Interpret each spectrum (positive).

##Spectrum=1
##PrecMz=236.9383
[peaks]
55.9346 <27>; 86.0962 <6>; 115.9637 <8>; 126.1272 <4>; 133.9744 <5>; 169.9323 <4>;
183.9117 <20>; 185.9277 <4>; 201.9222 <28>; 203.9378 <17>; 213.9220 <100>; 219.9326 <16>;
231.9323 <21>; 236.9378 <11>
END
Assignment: Likely inorganic or metal-containing ion. Elutes at 2.9 min.

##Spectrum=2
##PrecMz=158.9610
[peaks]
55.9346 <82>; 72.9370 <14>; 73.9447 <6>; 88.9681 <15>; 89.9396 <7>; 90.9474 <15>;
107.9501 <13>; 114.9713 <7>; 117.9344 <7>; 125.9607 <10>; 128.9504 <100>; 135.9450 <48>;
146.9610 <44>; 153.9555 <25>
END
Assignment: Likely inorganic or metal-containing ion. Elutes at 2.9 min.

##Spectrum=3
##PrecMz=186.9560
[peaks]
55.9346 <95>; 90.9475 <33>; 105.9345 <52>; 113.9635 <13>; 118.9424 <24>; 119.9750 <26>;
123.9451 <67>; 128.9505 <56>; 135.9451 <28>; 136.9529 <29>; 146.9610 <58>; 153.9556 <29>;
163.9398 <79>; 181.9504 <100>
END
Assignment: Likely inorganic or metal-containing ion. Elutes at 2.9 min.

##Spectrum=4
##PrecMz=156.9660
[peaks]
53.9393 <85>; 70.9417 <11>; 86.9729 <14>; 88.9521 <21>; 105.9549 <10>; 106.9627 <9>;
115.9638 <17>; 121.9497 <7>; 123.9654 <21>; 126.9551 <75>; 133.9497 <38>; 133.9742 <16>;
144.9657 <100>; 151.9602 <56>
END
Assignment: Likely inorganic or metal-containing ion. Elutes at 2.9 min.

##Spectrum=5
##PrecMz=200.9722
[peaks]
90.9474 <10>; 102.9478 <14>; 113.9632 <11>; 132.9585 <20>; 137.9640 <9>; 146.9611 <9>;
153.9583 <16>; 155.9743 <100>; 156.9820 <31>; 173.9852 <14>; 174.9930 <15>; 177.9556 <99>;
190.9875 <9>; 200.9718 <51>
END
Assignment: Likely inorganic or metal-containing ion. Elutes at 2.9 min.

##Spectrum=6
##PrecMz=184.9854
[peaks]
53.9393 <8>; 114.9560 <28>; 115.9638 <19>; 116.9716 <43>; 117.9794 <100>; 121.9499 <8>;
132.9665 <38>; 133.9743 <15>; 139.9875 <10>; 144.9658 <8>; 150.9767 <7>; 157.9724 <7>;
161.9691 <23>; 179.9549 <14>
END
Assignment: Likely inorganic or metal-containing ion. Elutes at 2.9 min.

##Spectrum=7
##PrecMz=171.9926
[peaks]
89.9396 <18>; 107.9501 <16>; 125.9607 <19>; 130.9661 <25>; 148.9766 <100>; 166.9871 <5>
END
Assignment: Likely inorganic or metal-containing ion. Elutes at 2.9 min.

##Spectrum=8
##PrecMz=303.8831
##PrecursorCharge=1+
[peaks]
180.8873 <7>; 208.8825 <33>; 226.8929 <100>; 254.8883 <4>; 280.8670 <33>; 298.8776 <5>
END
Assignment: Likely inorganic or metal-containing ion. Elutes at 2.9 min.

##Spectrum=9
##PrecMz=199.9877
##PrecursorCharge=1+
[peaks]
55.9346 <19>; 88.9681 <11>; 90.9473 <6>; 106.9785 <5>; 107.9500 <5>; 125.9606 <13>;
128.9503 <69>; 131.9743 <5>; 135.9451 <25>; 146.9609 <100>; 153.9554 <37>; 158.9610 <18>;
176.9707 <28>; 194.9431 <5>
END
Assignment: Likely inorganic or metal-containing ion. Elutes at 2.9 min.

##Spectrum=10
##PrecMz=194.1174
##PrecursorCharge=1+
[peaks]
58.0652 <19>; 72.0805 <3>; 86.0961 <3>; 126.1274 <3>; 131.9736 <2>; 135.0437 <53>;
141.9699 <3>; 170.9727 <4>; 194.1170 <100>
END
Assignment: Likely formula C11H16NO2 ([M]+, ion C11H16NO2+). Elutes at 2.9 min.
Peaks:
  194.1170 = C11H16NO2+ (precursor)
  135.0437 = C8H7O2+ loss of C3H9N
  86.0961 = C5H12N+ loss of C6H4O2
  72.0805 = C4H10N+ loss of C7H6O2
  58.0652 = C3H8N+ loss of C8H8O2
Structure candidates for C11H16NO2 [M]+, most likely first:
  (4-carboxyphenyl)methyl-trimethylazanium, C[N+](C)(C)Cc1ccc(C(=O)O)cc1, p=0.51
  (3-carboxyphenyl)methyl-trimethylazanium, C[N+](C)(C)Cc1cccc(C(=O)O)c1, p=0.06
  none of these, p=0.43

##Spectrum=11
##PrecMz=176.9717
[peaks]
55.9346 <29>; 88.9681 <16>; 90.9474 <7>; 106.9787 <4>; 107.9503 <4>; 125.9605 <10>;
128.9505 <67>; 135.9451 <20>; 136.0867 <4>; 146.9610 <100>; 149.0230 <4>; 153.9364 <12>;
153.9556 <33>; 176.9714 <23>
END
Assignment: Likely inorganic or metal-containing ion. Elutes at 2.9 min.

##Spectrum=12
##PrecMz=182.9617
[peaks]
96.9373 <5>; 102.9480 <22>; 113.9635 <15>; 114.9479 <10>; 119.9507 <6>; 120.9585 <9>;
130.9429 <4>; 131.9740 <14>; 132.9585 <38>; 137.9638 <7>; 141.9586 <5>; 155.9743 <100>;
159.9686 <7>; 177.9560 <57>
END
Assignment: Likely inorganic or metal-containing ion. Elutes at 2.9 min.

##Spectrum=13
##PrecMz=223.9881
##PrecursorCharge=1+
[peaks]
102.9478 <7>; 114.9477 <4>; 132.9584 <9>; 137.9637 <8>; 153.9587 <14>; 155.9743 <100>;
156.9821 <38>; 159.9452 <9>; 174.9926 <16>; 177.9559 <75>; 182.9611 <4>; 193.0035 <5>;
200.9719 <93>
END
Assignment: Likely inorganic or metal-containing ion. Elutes at 3.0 min.

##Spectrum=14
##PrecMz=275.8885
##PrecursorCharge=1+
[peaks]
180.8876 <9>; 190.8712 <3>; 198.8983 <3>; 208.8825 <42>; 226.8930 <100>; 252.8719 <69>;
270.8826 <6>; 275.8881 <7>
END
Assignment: Likely inorganic or metal-containing ion. Elutes at 3.0 min.

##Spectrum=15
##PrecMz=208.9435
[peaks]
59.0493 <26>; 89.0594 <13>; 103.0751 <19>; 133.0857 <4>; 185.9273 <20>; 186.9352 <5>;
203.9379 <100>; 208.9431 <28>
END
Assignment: Unknown. Elutes at 3.0 min.

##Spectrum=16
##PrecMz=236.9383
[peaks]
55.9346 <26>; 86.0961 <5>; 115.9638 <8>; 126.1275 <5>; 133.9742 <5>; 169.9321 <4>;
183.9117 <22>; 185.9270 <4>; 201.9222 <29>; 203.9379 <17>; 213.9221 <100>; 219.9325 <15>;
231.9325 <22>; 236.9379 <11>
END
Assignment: Likely inorganic or metal-containing ion. Elutes at 3.0 min.

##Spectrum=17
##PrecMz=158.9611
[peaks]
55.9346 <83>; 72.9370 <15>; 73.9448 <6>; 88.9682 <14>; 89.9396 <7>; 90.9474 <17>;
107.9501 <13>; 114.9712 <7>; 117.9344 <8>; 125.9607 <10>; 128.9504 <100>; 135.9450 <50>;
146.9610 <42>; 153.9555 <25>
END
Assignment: Likely inorganic or metal-containing ion. Elutes at 3.0 min.

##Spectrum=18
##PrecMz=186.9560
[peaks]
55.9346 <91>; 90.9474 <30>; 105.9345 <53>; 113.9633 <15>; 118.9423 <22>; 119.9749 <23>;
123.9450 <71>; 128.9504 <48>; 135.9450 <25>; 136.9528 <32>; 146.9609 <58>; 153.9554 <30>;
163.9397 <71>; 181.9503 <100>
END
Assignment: Likely inorganic or metal-containing ion. Elutes at 3.0 min.

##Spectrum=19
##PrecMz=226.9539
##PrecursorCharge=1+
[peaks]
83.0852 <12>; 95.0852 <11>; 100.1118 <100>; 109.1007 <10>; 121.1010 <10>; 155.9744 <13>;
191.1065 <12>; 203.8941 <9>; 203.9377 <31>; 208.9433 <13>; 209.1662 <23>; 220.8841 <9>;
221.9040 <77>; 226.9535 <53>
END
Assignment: Probably not a sample metabolite as such: iron adduct ion, FeC3H9NO5S+. A better scan would help confirm this. Elutes at 3.0 min.

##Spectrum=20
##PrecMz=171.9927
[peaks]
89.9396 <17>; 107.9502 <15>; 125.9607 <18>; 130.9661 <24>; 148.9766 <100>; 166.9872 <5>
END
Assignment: Likely inorganic or metal-containing ion. Elutes at 3.0 min.

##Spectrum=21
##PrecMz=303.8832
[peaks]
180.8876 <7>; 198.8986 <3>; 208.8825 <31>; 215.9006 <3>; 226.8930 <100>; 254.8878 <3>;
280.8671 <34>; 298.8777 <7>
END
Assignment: Likely inorganic or metal-containing ion. Elutes at 3.0 min.

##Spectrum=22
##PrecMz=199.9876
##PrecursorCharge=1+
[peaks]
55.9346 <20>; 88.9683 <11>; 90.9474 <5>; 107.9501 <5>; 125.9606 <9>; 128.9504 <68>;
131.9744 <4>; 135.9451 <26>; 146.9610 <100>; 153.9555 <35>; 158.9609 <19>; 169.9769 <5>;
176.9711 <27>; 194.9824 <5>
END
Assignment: Likely inorganic or metal-containing ion. Elutes at 3.0 min.

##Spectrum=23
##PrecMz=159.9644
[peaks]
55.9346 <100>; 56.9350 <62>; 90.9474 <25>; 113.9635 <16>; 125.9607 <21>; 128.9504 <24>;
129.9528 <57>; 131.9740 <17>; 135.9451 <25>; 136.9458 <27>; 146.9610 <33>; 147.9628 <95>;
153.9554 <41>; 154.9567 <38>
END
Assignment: Likely inorganic or metal-containing ion. Elutes at 3.0 min.

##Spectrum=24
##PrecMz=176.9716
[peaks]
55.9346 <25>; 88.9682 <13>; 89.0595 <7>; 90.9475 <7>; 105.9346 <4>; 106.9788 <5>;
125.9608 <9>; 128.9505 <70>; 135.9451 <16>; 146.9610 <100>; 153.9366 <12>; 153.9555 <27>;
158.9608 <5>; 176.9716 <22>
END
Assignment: Likely inorganic or metal-containing ion. Elutes at 3.0 min.

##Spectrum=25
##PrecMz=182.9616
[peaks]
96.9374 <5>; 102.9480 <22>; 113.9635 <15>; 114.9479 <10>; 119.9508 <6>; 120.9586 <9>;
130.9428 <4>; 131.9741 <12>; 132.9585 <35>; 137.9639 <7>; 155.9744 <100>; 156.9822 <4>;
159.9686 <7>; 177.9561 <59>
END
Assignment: Likely inorganic or metal-containing ion. Elutes at 3.0 min.

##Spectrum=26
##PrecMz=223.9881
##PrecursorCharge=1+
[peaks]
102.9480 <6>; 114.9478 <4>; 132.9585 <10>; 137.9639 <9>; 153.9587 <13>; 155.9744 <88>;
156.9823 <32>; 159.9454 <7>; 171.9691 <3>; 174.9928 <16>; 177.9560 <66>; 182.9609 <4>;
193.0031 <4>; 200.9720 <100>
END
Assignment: Likely inorganic or metal-containing ion. Elutes at 3.1 min.

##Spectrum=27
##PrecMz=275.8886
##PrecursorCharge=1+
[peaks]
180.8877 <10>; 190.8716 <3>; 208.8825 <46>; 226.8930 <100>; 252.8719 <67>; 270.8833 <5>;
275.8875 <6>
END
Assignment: Likely inorganic or metal-containing ion. Elutes at 3.1 min.

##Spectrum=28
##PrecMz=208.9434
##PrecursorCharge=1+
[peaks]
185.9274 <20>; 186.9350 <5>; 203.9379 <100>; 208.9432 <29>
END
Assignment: Likely inorganic or metal-containing ion. Elutes at 3.1 min.

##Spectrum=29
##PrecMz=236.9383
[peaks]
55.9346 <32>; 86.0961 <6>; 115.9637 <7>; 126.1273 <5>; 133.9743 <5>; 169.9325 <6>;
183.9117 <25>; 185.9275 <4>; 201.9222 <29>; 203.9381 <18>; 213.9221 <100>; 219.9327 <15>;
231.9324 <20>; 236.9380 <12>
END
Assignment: Likely inorganic or metal-containing ion. Elutes at 3.1 min.

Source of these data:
Run details: run type: blank; method: laboratory 16
Data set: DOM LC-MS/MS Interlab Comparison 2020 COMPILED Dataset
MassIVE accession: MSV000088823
